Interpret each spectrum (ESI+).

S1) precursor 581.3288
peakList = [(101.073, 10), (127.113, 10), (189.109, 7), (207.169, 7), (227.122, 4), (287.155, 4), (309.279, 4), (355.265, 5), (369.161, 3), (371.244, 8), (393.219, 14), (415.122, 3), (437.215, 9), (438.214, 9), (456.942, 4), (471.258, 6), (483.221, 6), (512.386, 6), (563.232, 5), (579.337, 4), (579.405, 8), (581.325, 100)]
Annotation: Ion formula probably C29H50NaO10+. Another ion of the same compound would help confirm this. Eluted at 380 s.

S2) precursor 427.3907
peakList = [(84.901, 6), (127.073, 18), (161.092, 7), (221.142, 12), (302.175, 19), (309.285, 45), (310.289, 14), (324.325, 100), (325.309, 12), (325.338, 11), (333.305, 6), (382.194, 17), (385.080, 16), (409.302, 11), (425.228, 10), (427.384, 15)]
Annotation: Ion formula C25H51N2O3+; adduct and structure open. A better scan would help confirm this. Eluted at 380 s.

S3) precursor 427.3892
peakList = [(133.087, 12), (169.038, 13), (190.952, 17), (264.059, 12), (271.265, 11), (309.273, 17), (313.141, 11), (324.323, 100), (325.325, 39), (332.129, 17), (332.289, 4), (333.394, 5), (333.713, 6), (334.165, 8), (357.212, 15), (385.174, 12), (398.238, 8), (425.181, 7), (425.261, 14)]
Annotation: Ion formula probably C25H51N2O3+. Much of the strong signal is not assigned to this ion. Eluted at 381 s.

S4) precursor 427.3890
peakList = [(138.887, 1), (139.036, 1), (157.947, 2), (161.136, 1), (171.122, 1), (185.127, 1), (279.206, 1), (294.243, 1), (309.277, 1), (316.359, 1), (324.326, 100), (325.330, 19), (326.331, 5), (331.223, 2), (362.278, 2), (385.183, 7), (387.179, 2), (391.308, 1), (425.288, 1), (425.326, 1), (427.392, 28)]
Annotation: Tentatively carboxymethyl-dimethyl-[3-(octadecanoylamino)propyl]azanium, CCCCCCCCCCCCCCCCCC(=O)NCCC[N+](C)(C)CC(=O)[O-] or a related isomer (C25H50N2O3, [M+H]+). A better scan would help confirm this. Eluted at 383 s.
Structure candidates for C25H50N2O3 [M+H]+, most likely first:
carboxymethyl-dimethyl-[3-(octadecanoylamino)propyl]azanium, CCCCCCCCCCCCCCCCCC(=O)NCCC[N+](C)(C)CC(=O)[O-] (55%)
CC(C)CCCCCCCCCCCCCCC(=O)NCCC[N+](C)(C)CC(=O)[O-] (4%)
other (41%)

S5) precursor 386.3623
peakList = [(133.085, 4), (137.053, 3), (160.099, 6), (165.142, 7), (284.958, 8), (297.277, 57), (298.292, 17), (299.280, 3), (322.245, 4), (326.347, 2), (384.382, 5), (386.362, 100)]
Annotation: Ion formula probably C23H48NO3+. Eluted at 383 s.

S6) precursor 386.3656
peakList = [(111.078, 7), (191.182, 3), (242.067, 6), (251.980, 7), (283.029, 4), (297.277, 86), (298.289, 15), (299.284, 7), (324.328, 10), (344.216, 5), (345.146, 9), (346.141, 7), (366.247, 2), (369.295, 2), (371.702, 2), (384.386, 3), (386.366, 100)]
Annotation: Ion formula probably C23H48NO3+. A better scan would help confirm this. Eluted at 383 s.

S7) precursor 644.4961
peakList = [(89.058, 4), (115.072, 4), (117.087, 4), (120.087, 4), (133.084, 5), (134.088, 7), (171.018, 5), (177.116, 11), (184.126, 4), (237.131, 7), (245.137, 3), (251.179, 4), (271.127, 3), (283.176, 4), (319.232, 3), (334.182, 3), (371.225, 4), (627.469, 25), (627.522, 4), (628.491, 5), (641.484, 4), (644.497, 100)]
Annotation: Fragments: 627.469 C32H67O11+, 251.179 C19H23+. Ion formula probably C32H70NO11+. Eluted at 392 s.

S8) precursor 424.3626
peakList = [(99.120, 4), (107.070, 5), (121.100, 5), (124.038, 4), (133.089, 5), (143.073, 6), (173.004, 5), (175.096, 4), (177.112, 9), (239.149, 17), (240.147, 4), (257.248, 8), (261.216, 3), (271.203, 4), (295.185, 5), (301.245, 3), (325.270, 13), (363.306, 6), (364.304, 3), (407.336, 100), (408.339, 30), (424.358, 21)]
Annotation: Fragments: 407.336 C22H47O6+, 239.149 C10H23O6+, 121.100 C9H13+, 107.070 C4H11O3+. Likely Laureth-5, CCCCCCCCCCCCOCCOCCOCCOCCOCCO or a close isomer (C22H46O6, [M+NH4]+). Eluted at 397 s.
Structure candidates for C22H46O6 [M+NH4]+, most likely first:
Laureth-5, CCCCCCCCCCCCOCCOCCOCCOCCOCCO (84%)
other (16%)

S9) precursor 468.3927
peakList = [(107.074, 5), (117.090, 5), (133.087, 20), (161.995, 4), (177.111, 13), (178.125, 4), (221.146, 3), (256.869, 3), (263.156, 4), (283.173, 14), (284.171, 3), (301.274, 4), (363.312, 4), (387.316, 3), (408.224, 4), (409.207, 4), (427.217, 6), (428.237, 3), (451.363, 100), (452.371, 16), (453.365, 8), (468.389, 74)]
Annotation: Tentatively Hexaethylene glycol monododecyl ether, CCCCCCCCCCCCOCCOCCOCCOCCOCCOCCO or a related isomer (C24H50O7, [M+NH4]+). Eluted at 397 s.
Structure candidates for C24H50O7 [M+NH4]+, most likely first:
Hexaethylene glycol monododecyl ether, CCCCCCCCCCCCOCCOCCOCCOCCOCCOCCO (65%)
other (35%)

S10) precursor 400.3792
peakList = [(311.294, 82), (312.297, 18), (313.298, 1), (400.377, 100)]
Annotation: Tentatively 2-hydroxyethyl-dimethyl-(2-octadecanoyloxyethyl)azanium, CCCCCCCCCCCCCCCCCC(=O)OCC[N+](C)(C)CCO or a related isomer (C24H50NO3, [M]+). Eluted at 400 s.
Structure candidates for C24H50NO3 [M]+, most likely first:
2-hydroxyethyl-dimethyl-(2-octadecanoyloxyethyl)azanium, CCCCCCCCCCCCCCCCCC(=O)OCC[N+](C)(C)CCO (59%)
other (41%)

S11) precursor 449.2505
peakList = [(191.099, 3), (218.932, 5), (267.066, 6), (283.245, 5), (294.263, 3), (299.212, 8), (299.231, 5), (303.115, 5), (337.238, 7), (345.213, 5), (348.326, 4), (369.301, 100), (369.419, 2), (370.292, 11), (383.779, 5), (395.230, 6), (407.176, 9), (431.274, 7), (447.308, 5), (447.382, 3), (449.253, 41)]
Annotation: Ion formula probably C20H42NaO7S+. A better scan would help confirm this. Much of the strong signal is not assigned to this ion. Eluted at 402 s.

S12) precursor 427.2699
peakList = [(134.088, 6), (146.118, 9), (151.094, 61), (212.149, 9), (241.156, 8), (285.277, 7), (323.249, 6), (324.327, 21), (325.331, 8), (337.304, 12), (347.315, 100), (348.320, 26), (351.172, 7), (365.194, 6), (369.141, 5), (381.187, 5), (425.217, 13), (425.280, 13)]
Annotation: Ion formula probably C20H43O7S+. A better scan would help confirm this. Much of the strong signal is not assigned to this ion. Eluted at 404 s.

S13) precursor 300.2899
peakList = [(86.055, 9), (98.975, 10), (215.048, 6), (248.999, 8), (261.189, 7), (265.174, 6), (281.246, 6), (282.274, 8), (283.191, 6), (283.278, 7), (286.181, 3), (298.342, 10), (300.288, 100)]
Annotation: Ion formula probably C18H38NO2+. Eluted at 406 s.

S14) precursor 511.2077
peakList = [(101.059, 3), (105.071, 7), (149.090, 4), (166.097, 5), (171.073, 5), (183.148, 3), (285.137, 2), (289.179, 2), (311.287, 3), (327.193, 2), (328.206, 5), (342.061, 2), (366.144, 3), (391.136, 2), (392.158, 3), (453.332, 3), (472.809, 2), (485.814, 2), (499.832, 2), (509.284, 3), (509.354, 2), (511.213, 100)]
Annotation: Ion formula C30H32NaO6+; adduct and structure open. Another ion of the same compound would help confirm this. Eluted at 411 s.

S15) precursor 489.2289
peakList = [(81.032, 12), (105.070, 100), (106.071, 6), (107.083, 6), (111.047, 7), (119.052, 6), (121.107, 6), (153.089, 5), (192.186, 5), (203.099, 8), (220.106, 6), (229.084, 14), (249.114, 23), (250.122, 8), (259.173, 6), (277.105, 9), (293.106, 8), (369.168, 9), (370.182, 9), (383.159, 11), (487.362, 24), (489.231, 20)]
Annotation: Ion formula probably C30H33O6+. Another ion of the same compound would help confirm this. Eluted at 412 s.

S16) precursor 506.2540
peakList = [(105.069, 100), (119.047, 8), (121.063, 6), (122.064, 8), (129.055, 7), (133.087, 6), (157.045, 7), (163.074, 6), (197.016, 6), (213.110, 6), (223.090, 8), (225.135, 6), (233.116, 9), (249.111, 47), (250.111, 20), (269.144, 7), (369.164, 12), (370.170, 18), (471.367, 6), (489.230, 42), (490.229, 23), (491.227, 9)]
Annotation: Assigned ions: 489.230 C30H33O6+, 249.111 C14H17O4+, 233.116 C14H17O3+, 105.069 C8H9+. Likely formula C30H32O6 ([M+NH4]+, ion C30H36NO6+). Eluted at 412 s.
Structure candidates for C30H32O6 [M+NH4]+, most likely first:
Cc1ccc(C2OCC(C3OC(c4ccc(C)cc4)OC4COC(c5ccc(C)cc5)OC43)O2)cc1 (21%)
other (79%)

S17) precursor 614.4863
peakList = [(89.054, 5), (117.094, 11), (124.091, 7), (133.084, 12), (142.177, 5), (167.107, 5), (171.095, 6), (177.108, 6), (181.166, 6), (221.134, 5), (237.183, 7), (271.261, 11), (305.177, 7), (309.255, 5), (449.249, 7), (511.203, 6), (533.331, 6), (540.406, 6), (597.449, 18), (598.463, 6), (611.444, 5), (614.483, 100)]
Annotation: Ion formula probably C31H68NO10+. A better scan would help confirm this. Eluted at 413 s.

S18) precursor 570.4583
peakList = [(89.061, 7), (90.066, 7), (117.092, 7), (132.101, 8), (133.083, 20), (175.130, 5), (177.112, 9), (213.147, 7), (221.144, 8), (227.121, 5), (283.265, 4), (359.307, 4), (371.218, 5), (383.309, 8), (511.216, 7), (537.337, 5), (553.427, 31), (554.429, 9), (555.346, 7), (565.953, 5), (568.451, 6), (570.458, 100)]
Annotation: Ion formula probably C29H64NO9+. Another ion of the same compound would help confirm this. Eluted at 413 s.

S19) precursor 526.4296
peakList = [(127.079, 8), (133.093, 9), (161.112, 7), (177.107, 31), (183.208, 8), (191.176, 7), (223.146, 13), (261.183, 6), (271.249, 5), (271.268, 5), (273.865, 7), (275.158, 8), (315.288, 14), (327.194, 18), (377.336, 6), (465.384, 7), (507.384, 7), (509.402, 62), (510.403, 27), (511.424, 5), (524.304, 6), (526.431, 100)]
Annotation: Ion formula probably C27H60NO8+. A better scan would help confirm this. Eluted at 413 s.

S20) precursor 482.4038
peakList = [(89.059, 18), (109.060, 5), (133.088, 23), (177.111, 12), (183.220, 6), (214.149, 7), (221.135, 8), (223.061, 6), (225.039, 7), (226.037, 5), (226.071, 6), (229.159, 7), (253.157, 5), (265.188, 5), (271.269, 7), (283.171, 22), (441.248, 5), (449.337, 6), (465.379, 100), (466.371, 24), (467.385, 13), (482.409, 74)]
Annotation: Ion formula probably C25H56NO7+. A better scan would help confirm this. Eluted at 415 s.

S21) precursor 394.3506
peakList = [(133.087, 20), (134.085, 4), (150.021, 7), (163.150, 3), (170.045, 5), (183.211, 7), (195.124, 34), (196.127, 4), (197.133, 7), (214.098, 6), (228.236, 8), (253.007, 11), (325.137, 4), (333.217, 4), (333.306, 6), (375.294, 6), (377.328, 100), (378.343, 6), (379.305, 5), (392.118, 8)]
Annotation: Likely formula C21H44O5 ([M+NH4]+, ion C21H48NO5+). Class: Organooxygen compounds. A better scan would help confirm this. Eluted at 417 s.
Structure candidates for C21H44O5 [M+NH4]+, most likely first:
2-[2-[2-(2-tridecoxyethoxy)ethoxy]ethoxy]ethanol, CCCCCCCCCCCCCOCCOCCOCCOCCO (21%)
2-[2-[2-[2-(11-methyldodecoxy)ethoxy]ethoxy]ethoxy]ethanol, CC(C)CCCCCCCCCCOCCOCCOCCOCCO (9%)
CCCCCCCCCC(C)CCOCCOCCOCCOCCO (in silico) (3%)
other (67%)

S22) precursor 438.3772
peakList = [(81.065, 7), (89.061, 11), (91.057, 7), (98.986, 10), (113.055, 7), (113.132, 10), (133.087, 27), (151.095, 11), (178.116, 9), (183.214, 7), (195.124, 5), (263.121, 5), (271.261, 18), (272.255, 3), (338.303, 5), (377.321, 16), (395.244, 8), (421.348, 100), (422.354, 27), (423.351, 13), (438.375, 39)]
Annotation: Ion formula probably C23H52NO6+. A better scan would help confirm this. Eluted at 417 s.

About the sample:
Species: Homo sapiens
Instrument: maXis
Preparation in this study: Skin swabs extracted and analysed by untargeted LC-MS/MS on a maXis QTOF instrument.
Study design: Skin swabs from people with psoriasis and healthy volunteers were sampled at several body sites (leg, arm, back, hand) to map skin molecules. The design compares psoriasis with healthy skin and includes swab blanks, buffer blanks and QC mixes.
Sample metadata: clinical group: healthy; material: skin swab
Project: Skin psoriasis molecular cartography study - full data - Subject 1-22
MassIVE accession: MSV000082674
